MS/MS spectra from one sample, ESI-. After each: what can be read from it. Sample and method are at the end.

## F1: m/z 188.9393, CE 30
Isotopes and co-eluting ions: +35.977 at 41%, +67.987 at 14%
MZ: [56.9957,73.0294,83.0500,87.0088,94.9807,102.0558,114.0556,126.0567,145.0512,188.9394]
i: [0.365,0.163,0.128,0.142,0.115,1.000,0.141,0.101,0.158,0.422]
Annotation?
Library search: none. Formula: undetermined. tR 491 s.

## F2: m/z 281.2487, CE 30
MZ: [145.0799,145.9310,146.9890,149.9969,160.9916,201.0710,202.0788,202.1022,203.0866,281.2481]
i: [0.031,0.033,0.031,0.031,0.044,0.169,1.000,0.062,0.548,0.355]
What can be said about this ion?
The ion is C18H33O2-. Some main peaks are unassigned, so the spectrum may be mixed. The spectrum may be mixed. tR 491 s.

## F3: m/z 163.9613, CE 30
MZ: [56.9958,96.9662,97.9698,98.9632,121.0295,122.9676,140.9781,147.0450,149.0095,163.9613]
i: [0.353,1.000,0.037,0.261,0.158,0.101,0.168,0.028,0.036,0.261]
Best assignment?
Likely inorganic or metal-containing ion. tR 491 s.

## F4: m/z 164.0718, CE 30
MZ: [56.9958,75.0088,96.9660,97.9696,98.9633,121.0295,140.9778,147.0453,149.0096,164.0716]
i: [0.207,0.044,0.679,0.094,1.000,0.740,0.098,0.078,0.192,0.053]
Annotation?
Best ion formula, uncertain: C9H10NO2-. The spectrum may be mixed. tR 494 s.

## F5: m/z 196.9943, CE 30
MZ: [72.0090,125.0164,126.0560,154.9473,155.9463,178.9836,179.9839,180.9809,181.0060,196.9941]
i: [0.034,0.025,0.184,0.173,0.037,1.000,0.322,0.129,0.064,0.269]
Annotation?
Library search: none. Formula: undetermined. Losses from the precursor: H2O to 178.9836, C3H6 to 154.9473. tR 489 s.

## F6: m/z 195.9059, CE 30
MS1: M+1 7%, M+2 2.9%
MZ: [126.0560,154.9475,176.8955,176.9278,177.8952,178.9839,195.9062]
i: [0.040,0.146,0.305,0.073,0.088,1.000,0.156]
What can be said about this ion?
Likely inorganic or metal-containing ion. tR 495 s.

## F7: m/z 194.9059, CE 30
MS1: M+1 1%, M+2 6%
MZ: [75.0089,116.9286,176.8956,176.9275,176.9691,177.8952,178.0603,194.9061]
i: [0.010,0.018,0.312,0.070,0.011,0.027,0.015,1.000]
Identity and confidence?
Likely inorganic or metal-containing ion. tR 493 s.

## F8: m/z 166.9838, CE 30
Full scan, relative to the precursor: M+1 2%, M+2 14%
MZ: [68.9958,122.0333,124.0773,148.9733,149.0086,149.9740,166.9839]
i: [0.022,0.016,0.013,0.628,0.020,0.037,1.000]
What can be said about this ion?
Likely inorganic or metal-containing ion. tR 489 s.

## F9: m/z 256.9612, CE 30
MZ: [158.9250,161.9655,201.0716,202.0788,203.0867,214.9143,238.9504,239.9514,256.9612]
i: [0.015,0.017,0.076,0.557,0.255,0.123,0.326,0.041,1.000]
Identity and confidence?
Likely inorganic or metal-containing ion. This scan alone may not settle the call. tR 494 s.

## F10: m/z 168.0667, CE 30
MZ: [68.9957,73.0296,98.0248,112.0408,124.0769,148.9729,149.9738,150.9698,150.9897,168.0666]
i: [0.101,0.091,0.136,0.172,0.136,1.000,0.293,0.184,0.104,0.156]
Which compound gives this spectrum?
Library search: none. Formula: undetermined. Small ions: 124.0769 C7H10NO-, 112.0408 C5H6NO2-, 98.0248 C4H4NO2-, 73.0296 C3H5O2-. The spectrum may be mixed. tR 491 s.

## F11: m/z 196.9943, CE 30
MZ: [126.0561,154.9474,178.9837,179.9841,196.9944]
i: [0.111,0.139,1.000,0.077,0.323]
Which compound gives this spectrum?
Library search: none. Tentative formulas, best first: C7H8Cl2FO- (score 0.69, explains 65%); C5H9O4S2- (score 0.30, explains 65%). The first would be C7H9Cl2FO as [M-H]-. Assuming C7H8Cl2FO-: fragment formulas: 178.9837 C7H6Cl2F-, 154.9474 C4H2Cl2FO-. Losses from the precursor: H2O to 178.9837, C3H6 to 154.9474. tR 495 s.

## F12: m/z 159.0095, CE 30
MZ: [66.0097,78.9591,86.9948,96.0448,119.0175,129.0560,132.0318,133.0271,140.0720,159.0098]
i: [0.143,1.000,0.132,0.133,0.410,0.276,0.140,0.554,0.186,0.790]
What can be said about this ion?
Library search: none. Formula: undetermined. The spectrum may be mixed. tR 496 s.

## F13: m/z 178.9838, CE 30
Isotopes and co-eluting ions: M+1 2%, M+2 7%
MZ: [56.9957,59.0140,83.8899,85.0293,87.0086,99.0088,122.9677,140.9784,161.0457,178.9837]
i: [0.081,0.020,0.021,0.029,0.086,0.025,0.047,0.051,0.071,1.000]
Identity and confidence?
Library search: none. Formula: undetermined. tR 493 s.

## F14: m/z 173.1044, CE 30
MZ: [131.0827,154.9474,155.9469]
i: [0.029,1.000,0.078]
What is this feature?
C6H13N4O2-; most likely C6H14N4O2 as [M-H]-. No structure assigned. Some main peaks are unassigned, so the spectrum may be mixed. The spectrum may be mixed. tR 491 s.

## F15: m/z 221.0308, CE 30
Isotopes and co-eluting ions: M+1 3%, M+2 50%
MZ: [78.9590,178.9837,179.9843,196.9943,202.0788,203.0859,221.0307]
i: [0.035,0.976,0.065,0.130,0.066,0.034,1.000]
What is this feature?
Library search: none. Tentative formulas, best first: C7H9O8- (score 0.57, explains 41%); C8H13O3S2- (score 0.08, explains 36%). The first would be C7H10O8 as [M-H]-. Losses from the precursor: C3H6 to 178.9837. tR 495 s.

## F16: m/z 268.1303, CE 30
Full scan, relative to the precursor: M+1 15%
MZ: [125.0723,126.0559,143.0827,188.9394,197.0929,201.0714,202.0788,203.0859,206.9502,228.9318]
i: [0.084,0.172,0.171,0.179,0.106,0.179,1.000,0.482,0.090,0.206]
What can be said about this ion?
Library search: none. Formula: undetermined. Small ions: 143.0827 C6H11N2O2-, 126.0559 C6H8NO2-, 125.0723 C6H9N2O-. tR 490 s.

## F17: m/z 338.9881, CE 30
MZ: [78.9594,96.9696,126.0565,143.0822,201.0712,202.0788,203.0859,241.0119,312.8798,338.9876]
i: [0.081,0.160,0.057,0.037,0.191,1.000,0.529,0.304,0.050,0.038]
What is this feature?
Best ion formula, uncertain: C6H13O12P2-. Some main peaks are unassigned, so the spectrum may be mixed. tR 492 s.

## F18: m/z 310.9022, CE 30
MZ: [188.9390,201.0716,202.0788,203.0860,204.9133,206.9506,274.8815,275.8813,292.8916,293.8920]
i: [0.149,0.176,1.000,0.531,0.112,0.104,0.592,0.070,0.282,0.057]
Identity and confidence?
Likely inorganic or metal-containing ion. This scan alone may not settle the call. The spectrum may be mixed. tR 491 s.

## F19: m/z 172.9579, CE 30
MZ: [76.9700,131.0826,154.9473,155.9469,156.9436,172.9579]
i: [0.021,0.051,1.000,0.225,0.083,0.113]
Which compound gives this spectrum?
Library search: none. Formula: undetermined. Losses from the precursor: H2O to 154.9473. tR 489 s.

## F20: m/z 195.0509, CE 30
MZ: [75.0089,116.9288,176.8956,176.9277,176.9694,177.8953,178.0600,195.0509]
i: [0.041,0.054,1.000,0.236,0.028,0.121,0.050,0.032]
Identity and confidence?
Best ion formula, uncertain: C6H11O7-. The spectrum may be mixed. tR 493 s.

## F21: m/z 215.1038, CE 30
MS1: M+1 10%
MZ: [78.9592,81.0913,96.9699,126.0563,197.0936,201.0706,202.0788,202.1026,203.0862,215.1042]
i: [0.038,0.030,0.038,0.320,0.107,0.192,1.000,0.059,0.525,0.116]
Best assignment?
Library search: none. Formula: undetermined. Losses from the precursor: H2O to 197.0936. Small ions: 126.0563 C6H8NO2-. tR 491 s.

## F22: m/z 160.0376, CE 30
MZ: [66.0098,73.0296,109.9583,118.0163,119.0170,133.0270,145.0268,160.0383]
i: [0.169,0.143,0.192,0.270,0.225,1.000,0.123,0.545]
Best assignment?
C5H2N7-; most likely C5H3N7 as [M-H]-. No structure assigned. tR 494 s.
Structure candidates for C5H3N7 [M-H]-, most likely first: 6% N#CNc1nc(N)nc(C#N)n1 (in silico); 6% [4-(cyanoamino)-1,3,5-triazin-2-yl]cyanamide, N#CNc1ncnc(NC#N)n1; 88% something else

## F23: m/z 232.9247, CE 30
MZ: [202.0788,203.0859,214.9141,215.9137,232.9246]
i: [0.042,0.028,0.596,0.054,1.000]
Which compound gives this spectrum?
Likely inorganic or metal-containing ion. tR 492 s.

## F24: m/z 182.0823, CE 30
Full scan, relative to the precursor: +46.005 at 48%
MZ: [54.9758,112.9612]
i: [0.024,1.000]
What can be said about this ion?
Best ion formula, uncertain: C9H12NO3-. Another ion of the same compound would help confirm this. Some main peaks are unassigned, so the spectrum may be mixed. tR 494 s.

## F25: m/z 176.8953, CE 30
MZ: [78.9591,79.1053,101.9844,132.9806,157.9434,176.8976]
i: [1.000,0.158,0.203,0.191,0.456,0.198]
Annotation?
Likely inorganic or metal-containing ion. The spectrum may be mixed. tR 494 s.

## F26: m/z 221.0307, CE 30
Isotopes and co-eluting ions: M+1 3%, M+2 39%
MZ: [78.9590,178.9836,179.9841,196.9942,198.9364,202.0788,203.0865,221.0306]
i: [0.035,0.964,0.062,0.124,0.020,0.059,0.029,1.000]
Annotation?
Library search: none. Tentative formulas, best first: C7H9O8- (score 0.67, explains 37%). The first would be C7H10O8 as [M-H]-. Losses from the precursor: C3H6 to 178.9836. tR 490 s.

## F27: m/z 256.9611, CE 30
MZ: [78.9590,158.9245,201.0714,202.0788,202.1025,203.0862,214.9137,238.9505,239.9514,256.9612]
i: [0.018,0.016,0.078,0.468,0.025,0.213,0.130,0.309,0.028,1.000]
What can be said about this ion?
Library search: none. Formula: undetermined. Losses from the precursor: H2O to 238.9505, C3H6 to 214.9137. tR 489 s.

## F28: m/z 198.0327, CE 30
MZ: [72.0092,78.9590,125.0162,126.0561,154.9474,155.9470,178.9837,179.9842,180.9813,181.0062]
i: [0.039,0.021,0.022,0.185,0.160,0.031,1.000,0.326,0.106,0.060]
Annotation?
Likely inorganic or metal-containing ion. The spectrum may be mixed. tR 493 s.

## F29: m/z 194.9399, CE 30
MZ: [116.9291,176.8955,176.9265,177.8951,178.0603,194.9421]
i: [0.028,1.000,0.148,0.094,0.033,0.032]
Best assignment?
Likely inorganic or metal-containing ion. The spectrum may be mixed. tR 491 s.

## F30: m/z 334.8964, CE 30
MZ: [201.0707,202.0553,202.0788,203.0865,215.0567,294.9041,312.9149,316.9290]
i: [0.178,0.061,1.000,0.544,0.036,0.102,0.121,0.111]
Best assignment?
Likely inorganic or metal-containing ion. The spectrum may be mixed. tR 493 s.

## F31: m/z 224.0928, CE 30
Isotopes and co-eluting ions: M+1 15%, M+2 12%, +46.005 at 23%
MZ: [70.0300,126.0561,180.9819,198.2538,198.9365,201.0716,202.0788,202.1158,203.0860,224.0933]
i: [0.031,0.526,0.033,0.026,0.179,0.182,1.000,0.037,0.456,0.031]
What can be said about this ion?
Best ion formula, uncertain: C11H14NO4-. Another ion of the same compound would help confirm this. Some main peaks are unassigned, so the spectrum may be mixed. tR 491 s.

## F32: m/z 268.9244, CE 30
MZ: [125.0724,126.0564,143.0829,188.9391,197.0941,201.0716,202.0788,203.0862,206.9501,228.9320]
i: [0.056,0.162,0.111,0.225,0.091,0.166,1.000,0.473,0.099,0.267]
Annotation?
Likely inorganic or metal-containing ion. This scan alone may not settle the call. The spectrum may be mixed. tR 490 s.

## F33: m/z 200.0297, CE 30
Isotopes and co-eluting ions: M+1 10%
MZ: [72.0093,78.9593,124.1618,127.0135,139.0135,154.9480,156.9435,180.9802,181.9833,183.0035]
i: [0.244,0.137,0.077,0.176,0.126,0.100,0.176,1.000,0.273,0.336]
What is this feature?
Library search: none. Formula: undetermined. Losses from the precursor: NH3 to 183.0035. Small ions: 72.0093 C2H2NO2-. tR 491 s.

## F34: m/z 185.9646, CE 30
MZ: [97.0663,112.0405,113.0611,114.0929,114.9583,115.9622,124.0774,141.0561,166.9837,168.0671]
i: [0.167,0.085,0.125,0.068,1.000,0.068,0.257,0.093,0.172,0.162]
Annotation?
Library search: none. Formula: undetermined. The spectrum may be mixed. tR 492 s.

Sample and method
Instrument: Thermo Orbitrap Exploris 120
Sample: run type: pooled QC; chromatography: HILIC; ACQUITY UPLC BEH Amide (150 x 2.1 mm, 1.7 μm); material: Tumor cells
Data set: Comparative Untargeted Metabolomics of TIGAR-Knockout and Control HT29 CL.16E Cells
